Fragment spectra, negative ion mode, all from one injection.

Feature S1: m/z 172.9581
65.0150 65
66.9786 45
76.9701 246 CHO2S- (loss of CH4O3S)
132.0570 42
154.9478 999 C2H3O4S2- (loss of H2O)
172.9579 55 C2H5O5S2- precursor
Interpretation: The ion is C2H5O5S2-. A better scan would help confirm this. It comes off at 14 s. Energy setting: 77.

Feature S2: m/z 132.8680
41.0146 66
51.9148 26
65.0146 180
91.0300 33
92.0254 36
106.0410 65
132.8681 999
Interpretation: No confident match or formula. It comes off at 15 s. Energy setting: 77.

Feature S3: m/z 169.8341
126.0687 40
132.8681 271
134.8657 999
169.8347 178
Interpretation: Reads as inorganic or metal-containing ion. It comes off at 14 s. Energy setting: 77.

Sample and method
Organism or sample type: Escherichia coli
Instrument: Thermo Orbitrap Exploris 240
Sample: time: 0 h; dose: 4x MIC; material: bacterial cell pellet; strain: clinical isolate
Study: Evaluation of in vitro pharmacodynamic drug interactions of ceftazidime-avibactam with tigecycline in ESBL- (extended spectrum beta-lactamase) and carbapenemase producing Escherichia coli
